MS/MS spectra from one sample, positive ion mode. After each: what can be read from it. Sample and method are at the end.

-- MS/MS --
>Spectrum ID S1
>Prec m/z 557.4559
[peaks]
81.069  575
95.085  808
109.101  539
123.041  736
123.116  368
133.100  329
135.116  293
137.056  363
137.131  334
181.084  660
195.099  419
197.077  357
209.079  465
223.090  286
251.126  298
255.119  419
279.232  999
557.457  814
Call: The ion at 279.232 would be the monomer if this is a proton-bound dimer. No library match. No formula scored well. By mass alone: 137.131 C10H17+, 135.116 C10H15+, 133.100 C10H13+, 123.116 C9H15+, 109.101 C8H13+, 95.085 C7H11+, 81.069 C6H9+. Observed at 428 s.

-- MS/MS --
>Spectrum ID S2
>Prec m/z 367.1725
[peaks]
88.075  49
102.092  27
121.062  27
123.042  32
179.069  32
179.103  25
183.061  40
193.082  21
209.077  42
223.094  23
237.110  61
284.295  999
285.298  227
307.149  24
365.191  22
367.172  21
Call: Best ion formula, uncertain: C17H28NaO7+. This spectrum alone may not be enough to confirm it. Some main peaks are unassigned, so the spectrum may be mixed. Observed at 428 s.

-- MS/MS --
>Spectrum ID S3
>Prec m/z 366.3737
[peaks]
88.076  21
121.061  25
123.042  76
123.080  37
137.055  32
179.067  43
181.082  54
183.062  25
191.066  22
193.083  45
209.077  32
237.110  86
251.128  20
284.295  999 [C18H38NO+ loss of C6H10]
285.298  152
293.136  24
307.151  30
366.373  214 [precursor]
Call: Best ion formula, uncertain: C24H48NO+. Observed at 430 s.
Structure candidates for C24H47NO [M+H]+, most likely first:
N-cyclohexyloctadecanamide, CCCCCCCCCCCCCCCCCC(=O)NC1CCCCC1, p=0.35
not listed, p=0.65

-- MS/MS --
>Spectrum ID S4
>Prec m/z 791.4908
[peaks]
123.041  6
279.156  6 [C14H24NaO4+]
661.353  11 [C34H54NaO11+ loss of C8H18O]
735.427  48 [C38H64NaO12+ loss of C4H8]
736.431  19
791.490  999 [precursor]
Call: Best ion formula, uncertain: C42H72NaO12+. This scan alone may not settle the call. Observed at 431 s.

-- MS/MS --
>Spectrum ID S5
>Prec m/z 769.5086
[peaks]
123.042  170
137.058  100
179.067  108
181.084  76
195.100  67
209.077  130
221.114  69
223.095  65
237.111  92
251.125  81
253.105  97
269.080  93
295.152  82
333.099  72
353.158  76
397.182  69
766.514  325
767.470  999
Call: Best ion formula, uncertain: C42H73O12+. Another ion of the same compound would help confirm this. Some main peaks are unassigned, so the spectrum may be mixed. Observed at 432 s.

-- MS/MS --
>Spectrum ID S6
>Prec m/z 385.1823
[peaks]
121.062  324 [C6H10NaO+]
123.041  726
123.079  140 [C8H11O+]
137.056  377 [C6H10NaO2+]
138.063  280
169.045  180
179.066  209 [C8H12NaO3+]
181.082  299 [C8H14NaO3+]
183.061  571 [C7H12NaO4+]
195.099  331
197.074  310
209.074  135
223.096  148
251.124  151 [C12H20NaO4+ loss of C5H10O4]
253.103  261 [C11H18NaO5+ loss of C6H12O3]
255.119  999 [C11H20NaO5+ loss of C6H10O3]
256.123  155
383.202  142
Call: Best ion formula, uncertain: C17H30NaO8+. Observed at 437 s.

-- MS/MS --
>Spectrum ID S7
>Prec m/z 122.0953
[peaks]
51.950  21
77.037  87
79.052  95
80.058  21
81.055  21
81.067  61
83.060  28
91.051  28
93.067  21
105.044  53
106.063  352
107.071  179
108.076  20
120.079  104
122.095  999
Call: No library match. No formula scored well. Losses from the precursor: C2H7N to 77.037. By mass alone: 77.037 C6H5+. Observed at 439 s.

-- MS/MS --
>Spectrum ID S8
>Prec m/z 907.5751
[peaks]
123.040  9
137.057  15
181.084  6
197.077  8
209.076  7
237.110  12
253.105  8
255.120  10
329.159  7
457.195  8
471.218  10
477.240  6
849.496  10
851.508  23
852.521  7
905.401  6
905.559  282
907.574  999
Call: Best ion formula, uncertain: C48H84NaO14+. This scan alone may not settle the call. Observed at 441 s.

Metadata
Sample origin: Penicillium philippinense
Instrument: impact HD
Preparation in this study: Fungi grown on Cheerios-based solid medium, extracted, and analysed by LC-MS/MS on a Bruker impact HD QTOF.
Medium: Cheerios-based medium
Material: fungal culture extract
Study: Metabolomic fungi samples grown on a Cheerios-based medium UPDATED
Keywords: Metabolomic, fungi, Microbes, Cheerios
Accession: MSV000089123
